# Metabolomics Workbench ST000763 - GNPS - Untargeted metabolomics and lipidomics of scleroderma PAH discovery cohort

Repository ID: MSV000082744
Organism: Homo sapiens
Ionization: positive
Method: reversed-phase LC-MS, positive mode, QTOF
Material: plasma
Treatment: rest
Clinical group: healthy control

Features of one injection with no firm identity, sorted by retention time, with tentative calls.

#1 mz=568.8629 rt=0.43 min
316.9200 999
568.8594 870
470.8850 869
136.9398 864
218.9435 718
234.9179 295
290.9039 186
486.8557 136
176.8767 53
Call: Reads as inorganic or metal-containing ion. Confidence 0.80.

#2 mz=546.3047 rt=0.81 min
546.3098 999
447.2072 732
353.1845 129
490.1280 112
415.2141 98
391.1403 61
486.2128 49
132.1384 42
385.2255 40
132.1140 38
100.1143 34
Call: By mass alone: 132.1384 C7H18NO+, 132.1140 C5H14N3O+. Candidate ion formulas, none certain: C25H49NNaO8S+, score 0.09.

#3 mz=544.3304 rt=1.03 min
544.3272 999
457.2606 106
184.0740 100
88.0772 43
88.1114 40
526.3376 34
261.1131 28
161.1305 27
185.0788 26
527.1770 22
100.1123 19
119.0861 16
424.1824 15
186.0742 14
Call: By mass alone: 119.0861 C9H11+, 100.1123 C6H14N+, 88.1114 C5H14N+.

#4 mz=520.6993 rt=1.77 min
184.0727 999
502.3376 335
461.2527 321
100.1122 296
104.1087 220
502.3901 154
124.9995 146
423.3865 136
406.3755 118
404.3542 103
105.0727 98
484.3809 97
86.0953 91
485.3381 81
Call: By mass alone: 100.1122 C6H14N+.

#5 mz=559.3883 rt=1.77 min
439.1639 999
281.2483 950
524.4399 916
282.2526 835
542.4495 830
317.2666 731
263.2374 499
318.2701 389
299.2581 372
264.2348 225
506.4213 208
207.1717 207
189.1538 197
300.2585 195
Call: Unknown.

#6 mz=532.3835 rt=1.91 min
473.2639 999
371.2424 532 C20H35O6+
497.3451 319 C28H49O7+ (H2O + NH3 lost)
327.2521 261 C19H35O4+
227.1273 154 C12H19O4+
104.1073 115
327.2899 61 C20H39O3+
146.9807 43
Call: Tentative composition C28H54NO8+. This spectrum alone may not be enough to confirm it. Confidence 0.53.

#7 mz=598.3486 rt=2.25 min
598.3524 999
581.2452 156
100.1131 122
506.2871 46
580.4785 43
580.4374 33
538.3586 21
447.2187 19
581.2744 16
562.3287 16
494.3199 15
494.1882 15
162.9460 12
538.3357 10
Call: Mass differences fit 2 H2O to 562.3287. By mass alone: 100.1131 C6H14N+.

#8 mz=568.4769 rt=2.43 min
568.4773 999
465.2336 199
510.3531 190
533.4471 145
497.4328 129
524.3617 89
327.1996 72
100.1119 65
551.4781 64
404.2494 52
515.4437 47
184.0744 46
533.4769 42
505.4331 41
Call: By mass alone: 100.1119 C6H14N+.

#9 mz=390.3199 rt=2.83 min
355.2837 999 C21H39O4+ (H2O + NH3 lost)
229.1801 233 C13H25O3+
201.1482 196 C11H21O3+
390.3215 90 C21H44NO5+ precursor
373.2945 47 C21H41O5+ (NH3 lost)
Call: Tentative composition C21H44NO5+.

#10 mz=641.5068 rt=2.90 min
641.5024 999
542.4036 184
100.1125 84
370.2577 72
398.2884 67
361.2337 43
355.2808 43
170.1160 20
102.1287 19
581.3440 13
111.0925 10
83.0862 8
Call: By mass alone: 111.0925 C6H11N2+, 102.1287 C6H16N+, 100.1125 C6H14N+.

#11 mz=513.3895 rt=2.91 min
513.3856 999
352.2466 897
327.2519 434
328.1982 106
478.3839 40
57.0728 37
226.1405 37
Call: Candidate ion formulas, none certain: C28H53N2O6+, score 0.15.

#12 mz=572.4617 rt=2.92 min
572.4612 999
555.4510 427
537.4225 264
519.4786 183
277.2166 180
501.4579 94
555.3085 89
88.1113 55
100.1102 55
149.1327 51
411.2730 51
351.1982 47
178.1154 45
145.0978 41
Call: By mass alone: 149.1327 C11H17+, 88.1113 C5H14N+.

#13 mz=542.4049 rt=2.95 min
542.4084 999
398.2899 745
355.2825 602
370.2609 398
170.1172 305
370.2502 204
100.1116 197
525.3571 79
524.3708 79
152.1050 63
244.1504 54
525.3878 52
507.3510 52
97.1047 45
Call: By mass alone: 100.1116 C6H14N+.

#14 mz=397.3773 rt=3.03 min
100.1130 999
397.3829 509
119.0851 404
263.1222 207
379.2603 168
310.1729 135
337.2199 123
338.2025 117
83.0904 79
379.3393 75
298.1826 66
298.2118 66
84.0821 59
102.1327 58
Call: By mass alone: 119.0851 C9H11+, 100.1130 C6H14N+.

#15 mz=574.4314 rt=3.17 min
574.4325 999 C31H60NO8+ precursor
385.2581 826 C21H37O6+
539.3935 638 C31H55O7+ (H2O + NH3 lost)
383.3110 525
213.1122 322 C11H17O4+
413.2912 296 C23H41O6+
357.2256 121 C19H33O6+
557.4577 88
515.2987 86
557.4336 57
100.1138 50
157.0841 48
155.1440 47 C10H19O+
469.3434 37
Call: Tentative composition C31H60NO8+.

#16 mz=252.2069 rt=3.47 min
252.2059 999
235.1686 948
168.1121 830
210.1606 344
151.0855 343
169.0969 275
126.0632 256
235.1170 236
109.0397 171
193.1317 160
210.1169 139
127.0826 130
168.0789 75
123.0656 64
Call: Mass differences fit C3H6 to 210.1606. By mass alone: 109.0397 C5H5N2O+. Candidate ion formulas, none certain: C14H26N3O+, score 0.12.

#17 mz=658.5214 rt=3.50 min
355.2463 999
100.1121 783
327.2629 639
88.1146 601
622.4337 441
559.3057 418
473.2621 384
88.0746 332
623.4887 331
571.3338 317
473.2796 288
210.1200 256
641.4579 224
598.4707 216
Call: Mass differences fit H2O + NH3 to 623.4887. By mass alone: 100.1121 C6H14N+.

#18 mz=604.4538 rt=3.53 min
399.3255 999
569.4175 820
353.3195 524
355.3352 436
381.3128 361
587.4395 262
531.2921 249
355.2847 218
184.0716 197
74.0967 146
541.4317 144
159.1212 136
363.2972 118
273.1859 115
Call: Mass differences fit H2O + NH3 to 569.4175. By mass alone: 74.0967 C4H12N+.

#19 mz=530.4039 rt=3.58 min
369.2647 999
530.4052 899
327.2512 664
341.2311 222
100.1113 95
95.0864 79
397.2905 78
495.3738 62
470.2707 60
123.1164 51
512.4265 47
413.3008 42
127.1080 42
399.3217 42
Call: By mass alone: 123.1164 C9H15+, 100.1113 C6H14N+, 95.0864 C7H11+.

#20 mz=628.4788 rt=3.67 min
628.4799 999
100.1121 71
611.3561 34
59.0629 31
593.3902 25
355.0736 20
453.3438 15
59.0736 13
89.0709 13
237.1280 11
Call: By mass alone: 100.1121 C6H14N+, 89.0709 C3H9N2O+.

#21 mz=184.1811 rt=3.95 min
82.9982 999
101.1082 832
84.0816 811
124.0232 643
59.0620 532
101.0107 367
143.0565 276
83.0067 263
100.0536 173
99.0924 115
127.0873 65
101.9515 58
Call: By mass alone: 101.1082 C5H13N2+, 99.0924 C5H11N2+, 84.0816 C5H10N+. Commonly read as 84.0816 (lysine or pipecolate immonium), though other structures fit.

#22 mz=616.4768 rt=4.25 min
616.4769 999 C34H66NO8+ precursor
581.4384 690 C34H61O7+ (H2O + NH3 lost)
411.3465 403 C25H47O4+
427.3055 388 C24H43O6+
455.3364 369 C26H47O6+
227.1277 229 C12H19O4+
399.2744 224 C22H39O6+
371.2448 129 C20H35O6+
599.4532 84 C34H63O8+ (NH3 lost)
171.0999 50
Call: Tentative composition C34H66NO8+.

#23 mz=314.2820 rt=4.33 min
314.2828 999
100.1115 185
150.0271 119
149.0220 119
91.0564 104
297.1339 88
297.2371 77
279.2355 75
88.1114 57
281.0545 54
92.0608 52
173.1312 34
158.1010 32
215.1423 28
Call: By mass alone: 100.1115 C6H14N+, 88.1114 C5H14N+.

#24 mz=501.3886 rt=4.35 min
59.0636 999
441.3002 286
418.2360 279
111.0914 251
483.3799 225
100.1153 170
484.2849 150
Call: Ion formula C27H53N2O6+; adduct and structure open. Another ion of the same compound would help confirm this.

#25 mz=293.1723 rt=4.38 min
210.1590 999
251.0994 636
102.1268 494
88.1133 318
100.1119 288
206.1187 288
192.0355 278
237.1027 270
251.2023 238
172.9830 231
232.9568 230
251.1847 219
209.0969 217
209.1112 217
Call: Tentative composition C17H25O4+. This spectrum alone may not be enough to confirm it.

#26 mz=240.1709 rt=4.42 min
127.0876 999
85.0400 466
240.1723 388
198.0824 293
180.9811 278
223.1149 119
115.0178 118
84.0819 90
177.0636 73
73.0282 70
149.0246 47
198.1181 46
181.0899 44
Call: By mass alone: 127.0876 C6H11N2O+, 85.0400 C3H5N2O+, 73.0282 C3H5O2+. Candidate ion formulas, none certain: C12H22N3O2+, score 0.10.

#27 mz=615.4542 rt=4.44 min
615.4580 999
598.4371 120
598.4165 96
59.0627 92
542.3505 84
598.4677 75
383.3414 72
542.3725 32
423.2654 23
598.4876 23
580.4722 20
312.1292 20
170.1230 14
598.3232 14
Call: Tentative composition C33H63N2O8+. Another ion of the same compound would help confirm this.

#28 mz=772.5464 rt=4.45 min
772.5460 999 C42H79NO9P+ precursor
184.0729 113 C5H15NO4P+
416.1797 28
561.4964 24
417.1926 21
653.4032 20
673.5253 13
754.5613 10
741.4100 8
713.4303 6
622.3907 5
86.0919 5
Call: Likely formula C42H78NO9P ([M+H]+, ion C42H79NO9P+). Confidence 0.75.

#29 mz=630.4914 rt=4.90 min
439.3766 999 C27H51O4+
469.3471 937
595.4570 916 C35H63O7+ (H2O + NH3 lost)
213.1077 318
357.2250 316 C19H33O6+
571.3782 186
100.1137 185
425.3971 160 C27H53O3+
531.2522 155
119.0877 116
531.2780 90
357.2446 88
329.1875 85
157.0894 78
Call: Tentative composition C35H68NO8+.
